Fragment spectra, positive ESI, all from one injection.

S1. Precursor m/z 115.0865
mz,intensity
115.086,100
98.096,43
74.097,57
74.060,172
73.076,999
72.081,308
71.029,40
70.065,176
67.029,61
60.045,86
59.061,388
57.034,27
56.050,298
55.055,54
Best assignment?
Ion C5H11N2O+, likely [M+H]+ of C5H10N2O; structure open. Confidence 0.90. Retention time: 5.7 min.
Possible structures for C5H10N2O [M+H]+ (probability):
- 6% N-(1-aminopropylidene)acetamide, CCC(N)=NC(C)=O
- 5% N-ethanimidoyl-N-methylacetamide, CC(=N)N(C)C(C)=O
- 89% something else
Peak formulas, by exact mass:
- 55.055 = C4H7+
- 56.050 = C3H6N+
- 59.061 = C2H7N2+
- 60.045 = C2H6NO+
- 67.029 = C3H3N2+
- 70.065 = C4H8N+
- 72.081 = C4H10N+
- 73.076 = C3H9N2+
- 74.060 = C3H8NO+
- 115.086 = precursor

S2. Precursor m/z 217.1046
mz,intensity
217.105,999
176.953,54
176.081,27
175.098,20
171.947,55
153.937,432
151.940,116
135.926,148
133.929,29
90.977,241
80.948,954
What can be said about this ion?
Reads as inorganic or metal-containing ion. Confidence 0.80. Retention time: 5.7 min.

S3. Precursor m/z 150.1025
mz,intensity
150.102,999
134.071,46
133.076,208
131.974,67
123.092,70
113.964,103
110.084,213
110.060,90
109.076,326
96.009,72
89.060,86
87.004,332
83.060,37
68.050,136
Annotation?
The ion is C8H12N3+. Confidence 0.98. Retention time: 5.7 min.
Peak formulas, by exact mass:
- 68.050 = C4H6N+
- 83.060 = C4H7N2+
- 109.076 = C6H9N2+
- 123.092 = C7H11N2+
- 133.076 = C8H9N2+
- 134.071 = C7H8N3+
- 150.102 = precursor

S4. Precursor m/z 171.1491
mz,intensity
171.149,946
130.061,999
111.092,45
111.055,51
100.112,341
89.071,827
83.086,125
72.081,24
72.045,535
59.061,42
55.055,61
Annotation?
Ion C9H19N2O+, likely [M+H]+ of C9H18N2O; structure open. Confidence 0.92. Retention time: 5.7 min.
Peak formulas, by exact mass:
- 55.055 = C4H7+
- 59.061 = C2H7N2+
- 72.045 = C3H6NO+
- 83.086 = C6H11+
- 89.071 = C3H9N2O+
- 100.112 = C6H14N+
- 111.092 = C6H11N2+
- 171.149 = precursor

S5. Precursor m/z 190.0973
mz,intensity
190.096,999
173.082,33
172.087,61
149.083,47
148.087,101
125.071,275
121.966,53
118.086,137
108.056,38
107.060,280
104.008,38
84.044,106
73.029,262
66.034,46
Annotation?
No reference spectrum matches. No confident formula. Neutral losses: H2O to 172.087, C2H2O to 148.087. By mass alone: 107.060 C6H7N2+, 84.044 C4H6NO+, 66.034 C4H4N+. Retention time: 5.7 min.

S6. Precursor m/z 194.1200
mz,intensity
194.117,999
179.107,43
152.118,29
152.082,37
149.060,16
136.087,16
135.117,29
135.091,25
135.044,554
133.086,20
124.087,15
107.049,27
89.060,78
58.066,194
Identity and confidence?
Ion C11H16NO2+, likely [M+H]+ of C11H15NO2; structure open. Confidence 0.89. Retention time: 5.8 min.
Peak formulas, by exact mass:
- 58.066 = C3H8N+
- 107.049 = C7H7O+
- 135.044 = C8H7O2+
- 135.117 = C10H15+
- 194.117 = precursor

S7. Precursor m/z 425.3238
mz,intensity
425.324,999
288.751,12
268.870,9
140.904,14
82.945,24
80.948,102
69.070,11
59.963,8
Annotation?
The ion is C23H46NaO5+. This ion alone may not settle the call. Retention time: 5.8 min.

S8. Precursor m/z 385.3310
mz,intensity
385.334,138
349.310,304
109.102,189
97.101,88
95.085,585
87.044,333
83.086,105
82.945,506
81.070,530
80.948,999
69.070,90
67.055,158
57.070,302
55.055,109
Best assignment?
Tentative composition C23H45O4+. Confidence 0.77. Retention time: 5.8 min.
Peak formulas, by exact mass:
- 55.055 = C4H7+
- 57.070 = C4H9+
- 67.055 = C5H7+
- 69.070 = C5H9+
- 81.070 = C6H9+
- 83.086 = C6H11+
- 87.044 = C4H7O2+
- 95.085 = C7H11+
- 97.101 = C7H13+
- 109.102 = C8H13+
- 349.310 = C23H41O2+
- 385.334 = precursor

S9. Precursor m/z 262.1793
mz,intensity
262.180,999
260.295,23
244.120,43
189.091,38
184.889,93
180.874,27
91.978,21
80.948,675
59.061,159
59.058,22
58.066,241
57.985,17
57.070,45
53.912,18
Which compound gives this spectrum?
Tentative composition C16H24NO2+. A better scan would help confirm this. Retention time: 5.8 min.

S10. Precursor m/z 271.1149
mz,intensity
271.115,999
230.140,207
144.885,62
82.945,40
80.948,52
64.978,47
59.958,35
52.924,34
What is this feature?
Reads as inorganic or metal-containing ion. A better scan would help confirm this. Confidence 0.76. Retention time: 6.0 min.

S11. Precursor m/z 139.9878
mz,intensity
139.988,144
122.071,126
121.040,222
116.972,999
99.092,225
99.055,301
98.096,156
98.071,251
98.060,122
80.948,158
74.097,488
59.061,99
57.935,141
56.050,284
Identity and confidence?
Likely nickel adduct ion: NiC4H6N2+. Confidence 0.60. Retention time: 6.0 min.

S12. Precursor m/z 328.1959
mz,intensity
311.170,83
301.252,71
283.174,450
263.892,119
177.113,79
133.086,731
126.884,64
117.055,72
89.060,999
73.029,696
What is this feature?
[M+NH4]+ of C13H26O8, probably O=COCCOCCOCCOCCOCCOCCO. Likely class: Carboxylic acids and derivatives. Confidence 0.75. Retention time: 6.0 min.
Possible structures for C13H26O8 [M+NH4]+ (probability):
- 75% O=COCCOCCOCCOCCOCCOCCO
- 25% something else
Peak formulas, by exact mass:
- 73.029 = C3H5O2+
- 89.060 = C4H9O2+ (piece *CCOCCO)
- 117.055 = C5H9O3+
- 133.086 = C6H13O3+ (piece *CCOCCOCCO)
- 177.113 = C8H17O4+ (piece *CCOCCOCCOCCO)
- 283.174 = C12H27O7+
- 311.170 = C13H27O8+

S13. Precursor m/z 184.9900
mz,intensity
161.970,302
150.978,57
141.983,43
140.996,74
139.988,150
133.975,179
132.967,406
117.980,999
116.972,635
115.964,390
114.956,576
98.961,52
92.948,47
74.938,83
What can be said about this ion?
Reads as inorganic or metal-containing ion. Confidence 0.80. Retention time: 6.0 min.

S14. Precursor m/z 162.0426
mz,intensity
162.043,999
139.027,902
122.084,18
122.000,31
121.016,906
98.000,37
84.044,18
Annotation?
Likely calcium adduct ion: CaC2H10N4O2+. Confidence 0.67. Retention time: 6.1 min.

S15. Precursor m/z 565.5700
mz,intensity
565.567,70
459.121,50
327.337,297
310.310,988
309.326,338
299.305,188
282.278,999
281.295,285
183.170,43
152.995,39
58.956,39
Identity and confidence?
Likely N-[2-(hexadecanoylamino)ethyl]octadecanamide, CCCCCCCCCCCCCCCCCC(=O)NCCNC(=O)CCCCCCCCCCCCCCC or a close isomer (C36H72N2O2, [M+H]+). Likely class: Fatty Acyls. Confidence 0.73. Retention time: 6.1 min.
Possible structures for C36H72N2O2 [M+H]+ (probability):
- 73% N-[2-(hexadecanoylamino)ethyl]octadecanamide, CCCCCCCCCCCCCCCCCC(=O)NCCNC(=O)CCCCCCCCCCCCCCC
- 27% something else
Peak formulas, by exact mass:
- 281.295 = C18H37N2+
- 282.278 = C18H36NO+
- 299.305 = C18H39N2O+
- 309.326 = C20H41N2+
- 310.310 = C20H40NO+
- 327.337 = C20H43N2O+
- 565.567 = precursor

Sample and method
Source given for the study: environmental samples
MS platform: Q Exactive
Preparation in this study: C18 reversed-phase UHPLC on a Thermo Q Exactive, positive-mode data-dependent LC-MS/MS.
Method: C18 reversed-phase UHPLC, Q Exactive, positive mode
Data set: EMP 500 Metabolomics
MassIVE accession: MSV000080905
